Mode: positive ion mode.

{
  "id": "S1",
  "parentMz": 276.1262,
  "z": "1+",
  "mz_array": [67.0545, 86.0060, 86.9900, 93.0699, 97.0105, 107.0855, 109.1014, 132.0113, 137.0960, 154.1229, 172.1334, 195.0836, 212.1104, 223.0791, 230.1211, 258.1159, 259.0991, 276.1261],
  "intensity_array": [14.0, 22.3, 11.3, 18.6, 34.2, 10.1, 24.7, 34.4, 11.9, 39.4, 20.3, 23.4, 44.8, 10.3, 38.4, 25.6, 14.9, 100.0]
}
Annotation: [M+H]+ of C12H21NO4S; best candidate, uncertain: 2-(7-carboxyheptyl)-1,3-thiazolidine-4-carboxylic acid, O=C(O)CCCCCCCC1NC(C(=O)O)CS1. Estimated probability 0.68. Observed at 2.8 min.
Structure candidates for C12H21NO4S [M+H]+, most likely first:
- 2-(7-carboxyheptyl)-1,3-thiazolidine-4-carboxylic acid, O=C(O)CCCCCCCC1NC(C(=O)O)CS1: 0.68
- something else: 0.32
Fragment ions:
- 276.1261 C12H22NO4S+ precursor
- 259.0991 C12H19O4S+ (NH3 lost)
- 258.1159 C12H20NO3S+ (H2O lost)
- 230.1211 C11H20NO2S+ (CH2O2 lost)
- 223.0791 C12H15O2S+ (2 H2O + NH3 lost)
- 212.1104 C11H18NOS+ (CH2O2 + H2O lost)
- 195.0836 C11H15OS+ (CH7NO3 lost)
- 172.1334 C9H18NO2+ (C3H4O2S lost)
- 154.1229 C9H16NO+ (C3H6O3S lost)
- 137.0960 C9H13O+ (C3H9NO3S lost)
- 132.0113 C4H6NO2S+ (C8H16O2 lost)
- 109.1014 C8H13+ (C4H9NO4S lost)
- 107.0855 C8H11+ (C4H11NO4S lost)
- 97.0105 C5H5S+ (C7H17NO4 lost)
- 93.0699 C7H9+ (C5H13NO4S lost)
- 86.9900 C3H3OS+ (C9H19NO3 lost)
- 86.0060 C3H4NS+ (C9H18O4 lost)
- 67.0545 C5H7+

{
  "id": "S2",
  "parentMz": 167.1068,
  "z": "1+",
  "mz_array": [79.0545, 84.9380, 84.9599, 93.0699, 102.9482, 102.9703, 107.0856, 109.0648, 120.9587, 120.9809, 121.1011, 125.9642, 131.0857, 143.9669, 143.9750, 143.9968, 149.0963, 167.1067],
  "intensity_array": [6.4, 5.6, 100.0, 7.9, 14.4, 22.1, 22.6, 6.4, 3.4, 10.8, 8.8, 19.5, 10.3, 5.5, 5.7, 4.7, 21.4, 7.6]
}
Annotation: Ion formula C10H15O2+; adduct and structure open. A better scan would help confirm this. Much of the strong signal is not assigned to this ion. Observed at 2.9 min.

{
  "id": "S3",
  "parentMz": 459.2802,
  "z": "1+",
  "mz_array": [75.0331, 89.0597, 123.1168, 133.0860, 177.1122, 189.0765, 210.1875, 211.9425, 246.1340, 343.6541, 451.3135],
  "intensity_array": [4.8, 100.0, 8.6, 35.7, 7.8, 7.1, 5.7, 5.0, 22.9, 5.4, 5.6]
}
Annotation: Likely decaethylene glycol, OCCOCCOCCOCCOCCOCCOCCOCCOCCOCCO (C20H42O11, [M+H]+). Estimated probability 0.87. Observed at 2.8 min.
Structure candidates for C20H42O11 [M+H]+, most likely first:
- decaethylene glycol, OCCOCCOCCOCCOCCOCCOCCOCCOCCOCCO: 0.87
- something else: 0.13
Fragment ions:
- 189.0765 C8H13O5+
- 177.1122 C8H17O4+ (*CCOCCOCCOCCO)
- 133.0860 C6H13O3+ (*CCOCCOCCO)
- 123.1168 C9H15+
- 89.0597 C4H9O2+ (*CCOCCO)

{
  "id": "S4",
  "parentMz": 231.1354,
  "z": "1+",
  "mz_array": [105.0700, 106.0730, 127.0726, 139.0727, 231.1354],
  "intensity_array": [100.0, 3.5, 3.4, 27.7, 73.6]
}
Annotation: [M+H]+ of C11H14N6; best candidate, uncertain: 2-N-[(2-methylphenyl)methyl]-1,3,5-triazine-2,4,6-triamine, Cc1ccccc1CNc1nc(N)nc(N)n1. Estimated probability 0.51. Observed at 2.7 min.
Structure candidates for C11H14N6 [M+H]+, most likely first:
- 2-N-[(2-methylphenyl)methyl]-1,3,5-triazine-2,4,6-triamine, Cc1ccccc1CNc1nc(N)nc(N)n1: 0.51
- 2-N-[(4-methylphenyl)methyl]-1,3,5-triazine-2,4,6-triamine, Cc1ccc(CNc2nc(N)nc(N)n2)cc1: 0.04
- something else: 0.45

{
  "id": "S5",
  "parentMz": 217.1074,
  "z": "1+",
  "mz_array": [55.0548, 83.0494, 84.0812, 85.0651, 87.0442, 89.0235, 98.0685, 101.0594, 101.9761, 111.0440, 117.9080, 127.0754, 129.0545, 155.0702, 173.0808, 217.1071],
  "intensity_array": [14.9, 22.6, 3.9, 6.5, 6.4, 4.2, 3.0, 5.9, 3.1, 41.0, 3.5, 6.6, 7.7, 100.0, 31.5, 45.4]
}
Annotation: C10H17O5+; most likely C10H16O5 as [M+H]+. No structure assigned. Estimated probability 0.88. Observed at 2.8 min.
Structure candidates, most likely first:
- Lactone G (AA-DEG), O=C1CCCCC(=O)OCCOCCO1 as [M+H]+: 0.30
- bis(2-hydroxyethyl) hexanedioate, O=C(CCCCC(=O)OCCO)OCCO as [M+H-H2O]+: 0.14
- something else: 0.56
Fragment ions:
- 217.1071 C10H17O5+ precursor
- 173.0808 C8H13O4+ (C2H4O lost)
- 155.0702 C8H11O3+ (C2H6O2 lost)
- 129.0545 C6H9O3+ (C4H8O2 lost)
- 127.0754 C7H11O2+ (C3H6O3 lost)
- 111.0440 C6H7O2+ (C4H10O3 lost)
- 101.0594 C5H9O2+ (C5H8O3 lost)
- 89.0235 C3H5O3+ (C7H12O2 lost)
- 87.0442 C4H7O2+ (C6H10O3 lost)
- 85.0651 C5H9O+ (C5H8O4 lost)
- 83.0494 C5H7O+ (C5H10O4 lost)
- 55.0548 C4H7+ (C6H10O5 lost)

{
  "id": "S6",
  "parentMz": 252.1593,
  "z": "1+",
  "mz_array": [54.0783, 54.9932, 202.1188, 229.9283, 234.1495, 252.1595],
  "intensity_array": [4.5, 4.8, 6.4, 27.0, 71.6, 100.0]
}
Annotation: C14H22NO3+; most likely C14H21NO3 as [M+H]+. No structure assigned. Estimated probability 0.79. Observed at 2.8 min.
Structure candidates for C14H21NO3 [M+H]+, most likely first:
- (2,3-dimethoxyphenyl)-piperidin-4-ylmethanol, COc1cccc(C(O)C2CCNCC2)c1OC: 0.33
- (2,5-dimethoxyphenyl)-piperidin-2-ylmethanol, COc1ccc(OC)c(C(O)C2CCCCN2)c1: 0.04
- something else: 0.63
Fragment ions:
- 252.1595 C14H22NO3+ precursor
- 234.1495 C14H20NO2+ (H2O lost)

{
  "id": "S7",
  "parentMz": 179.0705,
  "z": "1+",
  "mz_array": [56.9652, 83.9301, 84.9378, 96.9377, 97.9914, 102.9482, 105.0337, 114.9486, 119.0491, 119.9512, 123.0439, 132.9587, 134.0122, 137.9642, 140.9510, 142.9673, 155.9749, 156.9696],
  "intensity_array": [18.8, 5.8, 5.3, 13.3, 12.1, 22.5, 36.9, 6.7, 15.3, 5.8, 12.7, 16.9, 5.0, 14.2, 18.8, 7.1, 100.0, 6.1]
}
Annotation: Ion formula probably C10H11O3+. Much of the strong signal is not assigned to this ion. Observed at 2.8 min.

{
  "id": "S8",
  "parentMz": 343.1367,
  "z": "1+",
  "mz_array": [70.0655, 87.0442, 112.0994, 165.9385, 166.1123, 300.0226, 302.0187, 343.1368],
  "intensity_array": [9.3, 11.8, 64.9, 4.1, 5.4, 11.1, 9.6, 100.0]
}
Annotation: Low-mass fragments fit 87.0442 C4H7O2+, 70.0655 C4H8N+. No formula scored well. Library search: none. Observed at 2.7 min.

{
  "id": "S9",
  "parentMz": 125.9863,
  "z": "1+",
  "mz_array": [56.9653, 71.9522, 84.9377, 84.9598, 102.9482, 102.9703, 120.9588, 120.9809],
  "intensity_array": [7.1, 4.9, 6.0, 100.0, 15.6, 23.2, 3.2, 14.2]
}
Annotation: Likely inorganic or metal-containing ion. Estimated probability 0.80. Observed at 2.7 min.

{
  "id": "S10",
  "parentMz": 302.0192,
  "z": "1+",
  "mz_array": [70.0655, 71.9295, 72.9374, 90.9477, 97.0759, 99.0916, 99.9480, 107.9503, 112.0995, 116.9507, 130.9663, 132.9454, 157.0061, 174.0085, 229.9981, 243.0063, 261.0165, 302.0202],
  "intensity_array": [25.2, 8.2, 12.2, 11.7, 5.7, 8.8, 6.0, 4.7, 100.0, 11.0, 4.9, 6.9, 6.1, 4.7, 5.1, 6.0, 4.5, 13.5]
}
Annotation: Low-mass fragments fit 99.0916 C5H11N2+, 97.0759 C5H9N2+, 70.0655 C4H8N+. Commonly read as 70.0655 (proline immonium), though other structures fit. No formula scored well. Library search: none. Observed at 3.1 min.

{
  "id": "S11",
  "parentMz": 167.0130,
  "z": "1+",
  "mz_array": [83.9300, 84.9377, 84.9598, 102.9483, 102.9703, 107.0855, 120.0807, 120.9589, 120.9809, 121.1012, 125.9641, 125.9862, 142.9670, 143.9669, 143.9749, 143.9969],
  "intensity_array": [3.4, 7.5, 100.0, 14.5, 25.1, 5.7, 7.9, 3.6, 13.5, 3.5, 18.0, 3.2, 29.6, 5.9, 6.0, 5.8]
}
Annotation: Likely inorganic or metal-containing ion. Estimated probability 0.80. Observed at 2.7 min.

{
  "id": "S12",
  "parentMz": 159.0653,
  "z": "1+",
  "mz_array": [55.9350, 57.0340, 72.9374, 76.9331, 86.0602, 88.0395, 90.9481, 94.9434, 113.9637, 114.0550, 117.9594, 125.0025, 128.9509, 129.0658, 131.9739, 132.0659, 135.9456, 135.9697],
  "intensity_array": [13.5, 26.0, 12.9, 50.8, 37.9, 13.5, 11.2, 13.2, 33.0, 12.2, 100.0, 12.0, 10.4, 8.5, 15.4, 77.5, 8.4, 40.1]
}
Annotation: Ion formula probably C7H11O4+. A better scan would help confirm this. Much of the strong signal is not assigned to this ion. Observed at 2.8 min.

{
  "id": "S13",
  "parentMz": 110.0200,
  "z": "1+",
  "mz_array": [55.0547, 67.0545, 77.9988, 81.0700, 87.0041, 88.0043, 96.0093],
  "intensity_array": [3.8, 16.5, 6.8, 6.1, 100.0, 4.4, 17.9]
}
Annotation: No formula scored well. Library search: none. Observed at 3.1 min.

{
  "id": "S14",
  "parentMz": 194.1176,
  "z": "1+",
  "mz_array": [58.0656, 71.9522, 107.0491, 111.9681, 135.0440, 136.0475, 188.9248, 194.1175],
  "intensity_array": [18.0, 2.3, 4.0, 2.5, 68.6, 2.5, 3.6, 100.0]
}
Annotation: Tentatively (4-carboxyphenyl)methyl-trimethylazanium, C[N+](C)(C)Cc1ccc(C(=O)O)cc1 or a related isomer (C11H16NO2, [M]+). Estimated probability 0.52. Observed at 2.7 min.
Structure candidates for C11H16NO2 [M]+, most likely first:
- (4-carboxyphenyl)methyl-trimethylazanium, C[N+](C)(C)Cc1ccc(C(=O)O)cc1: 0.41
- (3-carboxyphenyl)methyl-trimethylazanium, C[N+](C)(C)Cc1cccc(C(=O)O)c1: 0.06
- something else: 0.53
Fragment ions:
- 194.1175 C11H16NO2+ precursor
- 135.0440 C8H7O2+ (C3H9N lost)
- 107.0491 C7H7O+ (C4H9NO lost)
- 58.0656 C3H8N+ (C8H8O2 lost)

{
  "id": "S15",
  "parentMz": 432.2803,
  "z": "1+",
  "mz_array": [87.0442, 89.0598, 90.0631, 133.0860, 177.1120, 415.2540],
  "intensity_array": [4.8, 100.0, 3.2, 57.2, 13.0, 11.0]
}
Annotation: Likely Nonaethylene glycol, OCCOCCOCCOCCOCCOCCOCCOCCOCCO (C18H38O10, [M+NH4]+). Class: Organooxygen compounds. Estimated probability 0.88. Observed at 2.6 min.
Structure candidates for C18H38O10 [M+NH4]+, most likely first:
- Nonaethylene glycol, OCCOCCOCCOCCOCCOCCOCCOCCOCCO: 0.88
- something else: 0.12
Fragment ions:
- 415.2540 C18H39O10+ (NH3 lost)
- 177.1120 C8H17O4+ (*CCOCCOCCOCCO)
- 133.0860 C6H13O3+ (*CCOCCOCCO)
- 89.0598 C4H9O2+ (*CCOCCO)
- 87.0442 C4H7O2+

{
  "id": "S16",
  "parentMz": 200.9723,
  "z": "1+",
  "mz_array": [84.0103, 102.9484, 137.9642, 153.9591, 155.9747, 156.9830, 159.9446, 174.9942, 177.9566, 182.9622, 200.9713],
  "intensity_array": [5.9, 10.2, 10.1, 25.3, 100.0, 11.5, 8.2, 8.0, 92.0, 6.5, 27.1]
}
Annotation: Likely inorganic or metal-containing ion. Estimated probability 0.80. Observed at 2.7 min.

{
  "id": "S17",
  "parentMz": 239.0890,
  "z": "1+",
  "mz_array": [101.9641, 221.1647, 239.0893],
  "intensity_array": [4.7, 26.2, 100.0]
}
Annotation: Ion formula probably C10H16NaO5+. This ion alone may not settle the call. Observed at 2.8 min.

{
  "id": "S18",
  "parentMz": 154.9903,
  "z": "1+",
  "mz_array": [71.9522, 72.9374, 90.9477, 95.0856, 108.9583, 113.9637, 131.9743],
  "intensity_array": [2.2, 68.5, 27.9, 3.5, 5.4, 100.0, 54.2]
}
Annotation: Likely inorganic or metal-containing ion. Estimated probability 0.80. Observed at 2.9 min.

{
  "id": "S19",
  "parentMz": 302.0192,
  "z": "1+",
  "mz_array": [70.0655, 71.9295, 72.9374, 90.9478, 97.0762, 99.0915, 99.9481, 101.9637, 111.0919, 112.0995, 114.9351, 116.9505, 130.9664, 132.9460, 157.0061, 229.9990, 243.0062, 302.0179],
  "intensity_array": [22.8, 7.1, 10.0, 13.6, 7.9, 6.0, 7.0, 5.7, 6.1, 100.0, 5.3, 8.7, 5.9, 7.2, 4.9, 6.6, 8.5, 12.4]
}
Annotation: Low-mass fragments fit 99.0915 C5H11N2+, 97.0762 C5H9N2+, 70.0655 C4H8N+. Commonly read as 70.0655 (proline immonium), though other structures fit. No formula scored well. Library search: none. Observed at 2.6 min.

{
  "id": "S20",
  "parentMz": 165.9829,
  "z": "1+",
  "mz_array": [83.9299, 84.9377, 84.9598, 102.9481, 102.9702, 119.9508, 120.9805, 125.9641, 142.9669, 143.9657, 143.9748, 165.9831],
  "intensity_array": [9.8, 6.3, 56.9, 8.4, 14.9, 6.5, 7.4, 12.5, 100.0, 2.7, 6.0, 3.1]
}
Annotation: Likely inorganic or metal-containing ion. Estimated probability 0.80. Observed at 3.0 min.

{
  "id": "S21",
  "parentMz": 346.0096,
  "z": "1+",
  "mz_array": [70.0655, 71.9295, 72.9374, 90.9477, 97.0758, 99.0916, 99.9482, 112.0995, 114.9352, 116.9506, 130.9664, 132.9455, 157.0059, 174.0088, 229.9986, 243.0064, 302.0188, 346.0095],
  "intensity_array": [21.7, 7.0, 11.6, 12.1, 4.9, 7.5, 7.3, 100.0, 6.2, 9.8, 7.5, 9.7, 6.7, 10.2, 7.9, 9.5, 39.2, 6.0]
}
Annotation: Probably not a sample metabolite as such: iron adduct ion, FeC10H14N2O8+. Estimated probability 0.67. Observed at 3.1 min.

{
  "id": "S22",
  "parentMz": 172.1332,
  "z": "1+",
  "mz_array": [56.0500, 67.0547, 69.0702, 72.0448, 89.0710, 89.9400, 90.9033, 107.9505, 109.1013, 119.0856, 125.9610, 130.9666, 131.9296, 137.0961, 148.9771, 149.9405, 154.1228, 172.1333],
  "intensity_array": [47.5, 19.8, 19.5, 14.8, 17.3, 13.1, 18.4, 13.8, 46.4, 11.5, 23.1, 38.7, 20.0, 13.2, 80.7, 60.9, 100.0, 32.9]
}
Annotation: [M+H]+ of C9H17NO2; best candidate, uncertain: gabapentin, NCC1(CC(=O)O)CCCCC1. Observed at 2.6 min.

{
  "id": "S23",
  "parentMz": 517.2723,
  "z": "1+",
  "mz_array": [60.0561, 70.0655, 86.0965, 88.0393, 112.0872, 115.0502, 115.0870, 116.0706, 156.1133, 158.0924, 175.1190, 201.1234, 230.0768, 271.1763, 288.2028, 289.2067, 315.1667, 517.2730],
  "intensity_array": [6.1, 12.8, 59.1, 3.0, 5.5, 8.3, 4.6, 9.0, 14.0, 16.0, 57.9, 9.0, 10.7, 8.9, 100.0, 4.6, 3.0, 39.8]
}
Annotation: C20H37N8O8+; most likely C20H36N8O8 as [M+H]+. No structure assigned. Class: Polypeptides. Estimated probability 0.84. Observed at 3.0 min.
Fragment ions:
- 517.2730 C20H37N8O8+ precursor
- 288.2028 C12H26N5O3+
- 271.1763 C12H23N4O3+
- 230.0768 C8H12N3O5+
- 201.1234 C9H17N2O3+
- 175.1190 C6H15N4O2+
- 158.0924 C6H12N3O2+
- 156.1133 C7H14N3O+
- 116.0706 C5H10NO2+
- 115.0870 C5H11N2O+
- 115.0502 C4H7N2O2+
- 112.0872 C5H10N3+
- 86.0965 C5H12N+
- 70.0655 C4H8N+

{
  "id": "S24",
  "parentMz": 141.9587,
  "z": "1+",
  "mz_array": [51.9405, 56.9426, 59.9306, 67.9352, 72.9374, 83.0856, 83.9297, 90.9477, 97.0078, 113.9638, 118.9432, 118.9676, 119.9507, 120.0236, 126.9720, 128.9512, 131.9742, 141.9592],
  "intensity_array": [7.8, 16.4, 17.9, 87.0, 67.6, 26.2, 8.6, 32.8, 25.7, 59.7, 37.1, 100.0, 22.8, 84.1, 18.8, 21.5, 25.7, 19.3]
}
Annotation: Likely inorganic or metal-containing ion. Estimated probability 0.80. Observed at 3.0 min.

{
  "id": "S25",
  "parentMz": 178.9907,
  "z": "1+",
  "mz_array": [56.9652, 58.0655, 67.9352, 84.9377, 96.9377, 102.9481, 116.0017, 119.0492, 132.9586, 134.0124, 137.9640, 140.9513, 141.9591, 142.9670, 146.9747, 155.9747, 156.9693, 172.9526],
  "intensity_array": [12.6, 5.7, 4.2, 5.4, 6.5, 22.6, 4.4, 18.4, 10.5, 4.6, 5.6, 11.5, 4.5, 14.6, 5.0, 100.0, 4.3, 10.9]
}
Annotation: Likely inorganic or metal-containing ion. Estimated probability 0.80. Observed at 2.7 min.

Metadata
Source: Rattus norvegicus
Acquired on: Q Exactive
Preparation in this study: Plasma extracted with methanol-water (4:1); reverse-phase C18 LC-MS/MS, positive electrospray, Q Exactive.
Treatment: control diet
Time: day 60
Latitude and longitude as deposited: 40.10 N, 102.50 W
Method: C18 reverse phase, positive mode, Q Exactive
Extract: methanol-water (4:1)
Strain: Sprague-Dawley
Material: blood plasma
Light cycle: circadian disruption
Dataset: ONR Primary - Rat - plasma
Accession: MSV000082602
